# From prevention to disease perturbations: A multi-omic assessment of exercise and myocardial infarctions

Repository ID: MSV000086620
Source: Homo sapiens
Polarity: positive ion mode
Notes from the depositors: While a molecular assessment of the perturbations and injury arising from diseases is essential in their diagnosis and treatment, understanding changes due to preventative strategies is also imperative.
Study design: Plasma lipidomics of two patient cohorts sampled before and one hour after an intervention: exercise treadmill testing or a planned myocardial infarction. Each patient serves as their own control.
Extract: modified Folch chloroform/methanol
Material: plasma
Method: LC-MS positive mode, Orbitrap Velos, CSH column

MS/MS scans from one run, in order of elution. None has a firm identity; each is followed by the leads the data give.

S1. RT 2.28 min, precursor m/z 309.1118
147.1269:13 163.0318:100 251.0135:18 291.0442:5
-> Composition C19H17O4+; not identified further. A better scan would help confirm this. Some main peaks are unassigned, so the spectrum may be mixed.

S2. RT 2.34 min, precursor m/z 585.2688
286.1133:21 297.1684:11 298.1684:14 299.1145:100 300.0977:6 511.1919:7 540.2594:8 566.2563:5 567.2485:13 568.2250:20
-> Ion formula probably C33H37N4O6+.

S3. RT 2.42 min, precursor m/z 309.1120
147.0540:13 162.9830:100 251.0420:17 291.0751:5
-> Composition C19H17O4+; not identified further. A better scan would help confirm this. Some main peaks are unassigned, so the spectrum may be mixed.

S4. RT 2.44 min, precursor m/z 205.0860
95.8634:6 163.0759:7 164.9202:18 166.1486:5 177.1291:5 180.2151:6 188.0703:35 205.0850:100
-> Mass differences fit C2H2O to 163.0759. Ion formula probably C12H13O3+. A better scan would help confirm this.

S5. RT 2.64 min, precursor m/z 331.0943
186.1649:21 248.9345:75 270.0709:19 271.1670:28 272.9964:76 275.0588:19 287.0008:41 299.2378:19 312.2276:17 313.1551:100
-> Ion formula probably C19H16NaO4+. This ion alone may not settle the call. Some main peaks are unassigned, so the spectrum may be mixed.

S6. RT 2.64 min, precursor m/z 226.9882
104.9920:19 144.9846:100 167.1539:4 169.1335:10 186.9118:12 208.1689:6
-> Likely inorganic or metal-containing ion.

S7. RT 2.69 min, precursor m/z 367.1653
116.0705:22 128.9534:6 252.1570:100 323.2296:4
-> Low-mass fragments fit 116.0705 C5H10NO2+. Candidate ion formulas, none certain: C16H28N2NaO4S+ (59% of fragment height).

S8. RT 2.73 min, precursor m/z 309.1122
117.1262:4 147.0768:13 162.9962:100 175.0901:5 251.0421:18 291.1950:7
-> Composition C19H17O4+; not identified further. A better scan would help confirm this. Some main peaks are unassigned, so the spectrum may be mixed.

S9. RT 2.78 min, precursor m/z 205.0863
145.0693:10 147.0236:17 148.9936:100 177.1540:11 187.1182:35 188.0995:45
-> Ion formula probably C12H13O3+. A better scan would help confirm this. Some main peaks are unassigned, so the spectrum may be mixed.

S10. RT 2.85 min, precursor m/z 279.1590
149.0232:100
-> Ion formula probably C16H23O4+.
Possible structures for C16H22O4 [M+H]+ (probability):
- Dibutyl phthalate, CCCCOC(=O)c1ccccc1C(=O)OCCCC, p=0.25
- not listed, p=0.75

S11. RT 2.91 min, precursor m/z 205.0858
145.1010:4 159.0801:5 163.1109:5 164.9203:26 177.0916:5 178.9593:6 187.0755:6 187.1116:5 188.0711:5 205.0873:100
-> Mass differences fit H2O to 187.0755, CO to 177.0916, CH2O2 to 159.0801. Low-mass fragments fit 145.1010 C11H13+.

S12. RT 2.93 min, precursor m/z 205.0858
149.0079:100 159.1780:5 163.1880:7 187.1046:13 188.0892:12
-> Ion formula probably C12H13O3+. A better scan would help confirm this. Some main peaks are unassigned, so the spectrum may be mixed.

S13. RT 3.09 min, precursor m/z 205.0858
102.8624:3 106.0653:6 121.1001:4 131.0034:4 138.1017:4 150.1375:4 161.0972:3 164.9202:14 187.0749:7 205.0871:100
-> Mass differences fit H2O to 187.0749, CO2 to 161.0972. Ion formula probably C12H13O3+. A better scan would help confirm this.

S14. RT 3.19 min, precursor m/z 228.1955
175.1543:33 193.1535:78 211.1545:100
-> Composition C13H26NO2+; not identified further. A better scan would help confirm this. Some main peaks are unassigned, so the spectrum may be mixed.

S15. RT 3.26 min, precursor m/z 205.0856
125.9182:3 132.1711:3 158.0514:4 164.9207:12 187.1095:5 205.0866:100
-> Ion formula probably C12H13O3+. A better scan would help confirm this.

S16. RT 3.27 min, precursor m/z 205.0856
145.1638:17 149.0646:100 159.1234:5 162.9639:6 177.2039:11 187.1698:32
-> Ion formula probably C12H13O3+. A better scan would help confirm this. Some main peaks are unassigned, so the spectrum may be mixed.

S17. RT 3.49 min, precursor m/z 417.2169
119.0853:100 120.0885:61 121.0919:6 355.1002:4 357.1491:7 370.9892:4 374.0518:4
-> Ion formula probably C24H31O6+. What was isolated is the M+2 isotope of that ion.

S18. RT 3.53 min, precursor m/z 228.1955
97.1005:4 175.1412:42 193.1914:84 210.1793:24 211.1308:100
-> Composition C13H26NO2+; not identified further. A better scan would help confirm this. Some main peaks are unassigned, so the spectrum may be mixed.

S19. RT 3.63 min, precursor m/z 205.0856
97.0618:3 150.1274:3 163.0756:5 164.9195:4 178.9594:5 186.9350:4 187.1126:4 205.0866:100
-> Mass differences fit C2H2O to 163.0756. Ion formula probably C12H13O3+. A better scan would help confirm this.

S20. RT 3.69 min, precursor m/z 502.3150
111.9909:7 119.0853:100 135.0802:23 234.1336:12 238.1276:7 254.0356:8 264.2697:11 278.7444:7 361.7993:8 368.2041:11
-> Low-mass fragments fit 135.0802 C9H11O+, 119.0853 C9H11+. Candidate ion formulas, none certain: C29H44NO6+ (41% of fragment height).

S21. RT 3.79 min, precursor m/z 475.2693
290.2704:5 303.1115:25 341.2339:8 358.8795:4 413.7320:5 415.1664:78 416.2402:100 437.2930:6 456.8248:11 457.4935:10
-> Ion formula probably C28H35N4O3+. A better scan would help confirm this. Some main peaks are unassigned, so the spectrum may be mixed.

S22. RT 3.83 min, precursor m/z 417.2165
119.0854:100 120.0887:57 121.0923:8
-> Low-mass fragments fit 119.0854 C9H11+. Candidate ion formulas, none certain: C26H29N2O3+ (60% of fragment height). Top candidate: [M+H]+ of C26H28N2O3.

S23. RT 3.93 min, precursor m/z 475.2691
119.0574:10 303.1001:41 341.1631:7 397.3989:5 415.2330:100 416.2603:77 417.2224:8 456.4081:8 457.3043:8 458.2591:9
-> Ion formula probably C28H35N4O3+. A better scan would help confirm this.

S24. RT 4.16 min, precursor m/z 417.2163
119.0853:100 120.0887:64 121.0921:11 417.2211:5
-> Low-mass fragments fit 119.0853 C9H11+. Candidate ion formulas, none certain: C26H29N2O3+ (68% of fragment height). Top candidate: [M+H]+ of C26H28N2O3.

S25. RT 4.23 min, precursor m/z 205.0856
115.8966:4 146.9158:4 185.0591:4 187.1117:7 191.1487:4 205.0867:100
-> Ion formula probably C12H13O3+. A better scan would help confirm this.

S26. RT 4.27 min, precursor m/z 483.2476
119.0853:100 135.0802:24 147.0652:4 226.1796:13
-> Candidate ion formulas, none certain: C27H35N2O6+ (77% of fragment height). Top candidate: [M+H]+ of C27H34N2O6. Assuming C27H35N2O6+: fragments: 226.1796 C13H24NO2+, 147.0652 C6H11O4+, 135.0802 C9H11O+, 119.0853 C9H11+.

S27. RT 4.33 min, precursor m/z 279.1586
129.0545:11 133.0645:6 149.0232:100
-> Fragment formulas: 149.0232 C8H5O3+, 133.0645 C9H9O+, 129.0545 C6H9O3+. C16H23O4+; most likely C16H22O4 as [M+H]+. No structure assigned.
Possible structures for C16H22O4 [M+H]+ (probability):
- Dibutyl phthalate, CCCCOC(=O)c1ccccc1C(=O)OCCCC, p=0.30
- Diisobutyl phthalate, CC(C)COC(=O)c1ccccc1C(=O)OCC(C)C, p=0.07
- MEHP, CCCCC(CC)COC(=O)c1ccccc1C(=O)O, p=0.05
- not listed, p=0.58

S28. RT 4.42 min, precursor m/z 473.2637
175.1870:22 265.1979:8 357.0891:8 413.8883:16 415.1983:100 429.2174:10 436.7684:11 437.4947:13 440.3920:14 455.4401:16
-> Ion formula probably C26H37N2O6+. A better scan would help confirm this.

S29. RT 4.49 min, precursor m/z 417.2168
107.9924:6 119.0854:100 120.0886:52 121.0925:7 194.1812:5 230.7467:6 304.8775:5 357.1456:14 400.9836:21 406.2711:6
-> Low-mass fragments fit 119.0854 C9H11+. Candidate ion formulas, none certain: C26H29N2O3+ (34% of fragment height).

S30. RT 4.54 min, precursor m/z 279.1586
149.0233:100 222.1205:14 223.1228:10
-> C16H23O4+; most likely C16H22O4 as [M+H]+. No structure assigned.
Possible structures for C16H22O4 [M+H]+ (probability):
- Dibutyl phthalate, CCCCOC(=O)c1ccccc1C(=O)OCCCC, p=0.14
- Diisobutyl phthalate, CC(C)COC(=O)c1ccccc1C(=O)OCC(C)C, p=0.06
- Octyl hydrogen phthalate, CCCCCCCCOC(=O)c1ccccc1C(=O)O, p=0.04
- not listed, p=0.76
